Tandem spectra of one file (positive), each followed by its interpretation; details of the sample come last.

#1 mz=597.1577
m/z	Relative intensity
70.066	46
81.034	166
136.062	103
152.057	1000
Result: Tentatively Nc1ncnc2c1ncn2C1OC(COP(=O)(O)OC2C(CO)OC(n3cnc4c(N)ncnc43)C2O)C(O)C1O or a related isomer (C20H25N10O10P, [M+H]+). This scan alone may not settle the call. Eluted at 8.6 min.
Chance of each structure for C20H25N10O10P [M+H]+: Nc1ncnc2c1ncn2C1OC(COP(=O)(O)OC2C(CO)OC(n3cnc4c(N)ncnc43)C2O)C(O)C1O, p=0.26 | Nc1ncnc2c1ncn2C1OC(COP(=O)(O)OC2C(O)C(CO)OC2n2cnc3c(N)ncnc32)C(O)C1O, p=0.08 | Nc1ncnc2c1ncn2C1OC(COP(=O)(O)OCC2OC(n3cnc4c(N)ncnc43)C(O)C2O)C(O)C1O, p=0.03 | COC1OC(n2cnc3c(N)ncnc32)C(O)C1OP(=O)(O)OCC1OC(n2cnc3c(N)ncnc32)C(O)C1O, p=0.03 | something else, p=0.60

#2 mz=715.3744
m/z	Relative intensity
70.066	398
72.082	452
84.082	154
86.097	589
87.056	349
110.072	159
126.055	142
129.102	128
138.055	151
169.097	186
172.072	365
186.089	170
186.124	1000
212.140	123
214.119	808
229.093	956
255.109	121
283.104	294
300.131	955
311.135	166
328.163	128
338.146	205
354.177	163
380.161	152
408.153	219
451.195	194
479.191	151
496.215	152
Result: Small ions: 172.072 C6H10N3O3+, 110.072 C5H8N3+, 87.056 C3H7N2O+, 86.097 C5H12N+, 84.082 C5H10N+, 72.082 C4H10N+, 70.066 C4H8N+. Commonly read as 110.072 (histidine immonium), 86.097 (leucine or isoleucine immonium), 84.082 (lysine or pipecolate immonium), though other structures fit. Formula: undetermined. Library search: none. Eluted at 8.2 min.

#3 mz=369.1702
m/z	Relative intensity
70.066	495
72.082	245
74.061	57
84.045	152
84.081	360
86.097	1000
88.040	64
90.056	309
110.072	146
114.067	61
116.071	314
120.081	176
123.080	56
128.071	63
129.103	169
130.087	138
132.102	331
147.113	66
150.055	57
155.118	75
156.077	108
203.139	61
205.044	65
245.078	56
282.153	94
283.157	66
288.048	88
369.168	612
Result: Small ions: 120.081 C8H10N+, 116.071 C5H10NO2+, 90.056 C3H8NO2+, 86.097 C5H12N+, 84.081 C5H10N+, 84.045 C4H6NO+, 72.082 C4H10N+, 70.066 C4H8N+. Commonly read as 120.081 (phenylalanine immonium), 86.097 (leucine or isoleucine immonium), 84.081 (lysine or pipecolate immonium), though other structures fit. Formula: undetermined. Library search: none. Eluted at 8.7 min.

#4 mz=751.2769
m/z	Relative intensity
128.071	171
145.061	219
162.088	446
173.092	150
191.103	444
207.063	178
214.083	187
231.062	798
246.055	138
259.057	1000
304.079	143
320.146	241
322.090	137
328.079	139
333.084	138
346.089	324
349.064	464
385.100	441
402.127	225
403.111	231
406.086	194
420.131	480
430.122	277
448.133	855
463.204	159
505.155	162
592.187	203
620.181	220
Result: Small ions: 173.092 C7H13N2O3+, 145.061 C5H9N2O3+. Formula: undetermined. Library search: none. Eluted at 8.3 min.

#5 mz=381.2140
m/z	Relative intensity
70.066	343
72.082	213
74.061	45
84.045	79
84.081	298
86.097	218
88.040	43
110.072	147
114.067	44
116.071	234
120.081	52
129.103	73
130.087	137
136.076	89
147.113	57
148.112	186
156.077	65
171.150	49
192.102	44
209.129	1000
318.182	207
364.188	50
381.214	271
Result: Best ion formula, uncertain: C18H29N4O5+. This ion alone may not settle the call. Eluted at 8.3 min.

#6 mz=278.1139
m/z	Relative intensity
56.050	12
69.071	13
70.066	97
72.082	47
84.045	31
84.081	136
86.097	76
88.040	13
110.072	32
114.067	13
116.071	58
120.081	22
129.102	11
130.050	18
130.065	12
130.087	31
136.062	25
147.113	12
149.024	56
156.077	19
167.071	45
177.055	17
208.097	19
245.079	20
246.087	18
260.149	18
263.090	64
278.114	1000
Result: Assigned ions: 86.097 C5H12N+, 84.081 C5H10N+, 70.066 C4H8N+. Likely formula C13H15N3O4 ([M+H]+, ion C13H16N3O4+). Eluted at 8.8 min.

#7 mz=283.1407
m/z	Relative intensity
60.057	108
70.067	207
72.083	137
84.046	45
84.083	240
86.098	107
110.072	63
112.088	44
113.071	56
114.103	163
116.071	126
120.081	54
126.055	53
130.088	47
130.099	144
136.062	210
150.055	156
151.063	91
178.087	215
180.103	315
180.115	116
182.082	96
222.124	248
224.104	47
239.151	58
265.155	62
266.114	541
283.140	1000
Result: Losses from the precursor: NH3 to 266.114, CO2 to 239.151. Best ion formula, uncertain: C12H19N4O4+. Class: Carboxylic acids and derivatives. Eluted at 8.7 min.

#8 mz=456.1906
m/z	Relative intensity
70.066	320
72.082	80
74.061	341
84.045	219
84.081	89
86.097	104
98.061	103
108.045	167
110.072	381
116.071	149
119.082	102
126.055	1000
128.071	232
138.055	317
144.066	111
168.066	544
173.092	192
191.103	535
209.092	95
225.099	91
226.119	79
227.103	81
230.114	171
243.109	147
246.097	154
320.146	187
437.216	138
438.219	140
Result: Small ions: 173.092 C7H13N2O3+, 144.066 C6H10NO3+, 116.071 C5H10NO2+, 110.072 C5H8N3+, 108.045 C6H6NO+, 84.045 C4H6NO+, 74.061 C3H8NO+, 70.066 C4H8N+. Commonly read as 110.072 (histidine immonium), 84.045 (glutamate or glutamine fragment), 70.066 (proline immonium), though other structures fit. Formula: undetermined. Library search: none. Eluted at 8.2 min.

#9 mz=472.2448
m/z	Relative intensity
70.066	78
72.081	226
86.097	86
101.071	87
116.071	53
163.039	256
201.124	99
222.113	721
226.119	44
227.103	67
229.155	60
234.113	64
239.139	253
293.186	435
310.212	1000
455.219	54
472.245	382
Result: Assigned ions: 310.212 C16H28N3O3+, 293.186 C16H25N2O3+, 222.113 C12H16NO3+. Likely formula C25H33N3O6 ([M+H]+, ion C25H34N3O6+). Eluted at 8.9 min.
Chance of each structure for C25H33N3O6 [M+H]+: O=C(C=Cc1ccc(O)c(O)c1)NCCCCNCCCNC(=O)CCc1ccc(O)c(O)c1, p=0.19 | NCCCCN(CCCNC(=O)CCc1ccc(O)c(O)c1)C(=O)C=Cc1ccc(O)c(O)c1 (in silico), p=0.05 | something else, p=0.76

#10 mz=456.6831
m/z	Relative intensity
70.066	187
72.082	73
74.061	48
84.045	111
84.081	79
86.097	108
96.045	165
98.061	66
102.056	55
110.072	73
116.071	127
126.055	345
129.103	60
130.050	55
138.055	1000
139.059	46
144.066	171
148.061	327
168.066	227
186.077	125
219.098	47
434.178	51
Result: Small ions: 144.066 C6H10NO3+, 116.071 C5H10NO2+, 96.045 C5H6NO+, 86.097 C5H12N+, 84.081 C5H10N+, 84.045 C4H6NO+, 72.082 C4H10N+, 70.066 C4H8N+. Commonly read as 70.066 (proline immonium), though other structures fit. Formula: undetermined. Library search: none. Eluted at 8.3 min.

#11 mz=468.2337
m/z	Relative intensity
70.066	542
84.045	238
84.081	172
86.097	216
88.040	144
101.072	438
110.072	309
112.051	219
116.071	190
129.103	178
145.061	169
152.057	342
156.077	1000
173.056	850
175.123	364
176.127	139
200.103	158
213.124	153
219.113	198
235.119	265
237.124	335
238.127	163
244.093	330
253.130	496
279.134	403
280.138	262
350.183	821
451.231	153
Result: Small ions: 173.056 C6H9N2O4+, 156.077 C6H10N3O2+, 112.051 C4H6N3O+, 110.072 C5H8N3+, 101.072 C4H9N2O+, 86.097 C5H12N+, 84.045 C4H6NO+, 70.066 C4H8N+. Commonly read as 110.072 (histidine immonium), 86.097 (leucine or isoleucine immonium), 84.045 (glutamate or glutamine fragment), though other structures fit. Formula candidates: C22H34N3O8+ 0.22. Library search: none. Eluted at 8.3 min.

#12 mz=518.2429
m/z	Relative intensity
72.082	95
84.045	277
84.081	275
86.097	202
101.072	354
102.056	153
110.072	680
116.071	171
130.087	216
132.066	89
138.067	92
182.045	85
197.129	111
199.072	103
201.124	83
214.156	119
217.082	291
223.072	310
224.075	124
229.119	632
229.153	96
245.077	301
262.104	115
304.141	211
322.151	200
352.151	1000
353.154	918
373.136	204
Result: Small ions: 116.071 C5H10NO2+, 110.072 C5H8N3+, 102.056 C4H8NO2+, 101.072 C4H9N2O+, 86.097 C5H12N+, 84.081 C5H10N+, 84.045 C4H6NO+, 72.082 C4H10N+. Commonly read as 110.072 (histidine immonium), 86.097 (leucine or isoleucine immonium), 84.081 (lysine or pipecolate immonium), though other structures fit. Formula: undetermined. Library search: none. Eluted at 8.4 min.

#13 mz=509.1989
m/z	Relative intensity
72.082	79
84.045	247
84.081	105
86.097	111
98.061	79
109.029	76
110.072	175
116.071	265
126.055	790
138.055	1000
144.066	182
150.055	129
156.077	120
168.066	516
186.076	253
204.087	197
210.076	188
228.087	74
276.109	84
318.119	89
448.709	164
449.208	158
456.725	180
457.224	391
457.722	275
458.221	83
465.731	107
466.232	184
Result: Main product ions: 138.055 C7H8NO2+, 126.055 C6H8NO2+. Likely formula C20H32N2O13 ([M+H]+, ion C20H33N2O13+). Eluted at 8.2 min.

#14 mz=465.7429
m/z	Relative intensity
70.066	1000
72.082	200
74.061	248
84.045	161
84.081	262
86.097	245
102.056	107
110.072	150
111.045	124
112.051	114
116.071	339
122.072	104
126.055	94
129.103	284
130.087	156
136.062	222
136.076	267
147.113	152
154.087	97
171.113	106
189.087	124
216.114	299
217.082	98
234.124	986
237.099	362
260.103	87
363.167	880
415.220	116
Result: Small ions: 147.113 C6H15N2O2+, 116.071 C5H10NO2+, 86.097 C5H12N+, 84.081 C5H10N+, 84.045 C4H6NO+, 74.061 C3H8NO+, 72.082 C4H10N+, 70.066 C4H8N+. Commonly read as 86.097 (leucine or isoleucine immonium), 84.081 (lysine or pipecolate immonium), 84.045 (glutamate or glutamine fragment), though other structures fit. Formula: undetermined. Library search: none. Eluted at 8.1 min.

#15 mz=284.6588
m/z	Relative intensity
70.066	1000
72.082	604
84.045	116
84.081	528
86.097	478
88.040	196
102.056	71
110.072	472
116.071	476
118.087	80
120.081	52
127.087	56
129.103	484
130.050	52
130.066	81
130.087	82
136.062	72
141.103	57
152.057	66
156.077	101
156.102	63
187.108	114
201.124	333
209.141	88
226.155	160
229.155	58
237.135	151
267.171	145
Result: Small ions: 84.081 C5H10N+, 84.045 C4H6NO+, 72.082 C4H10N+, 70.066 C4H8N+. Commonly read as 84.081 (lysine or pipecolate immonium), 70.066 (proline immonium), though other structures fit. Formula: undetermined. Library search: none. Eluted at 8.2 min.

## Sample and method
Source given for the study: C57BL/6
MS platform: Q-Exactive
Study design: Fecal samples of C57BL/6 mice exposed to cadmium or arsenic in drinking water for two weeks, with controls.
Run details: method: nanoLC Q-Exactive positive DDA
Project: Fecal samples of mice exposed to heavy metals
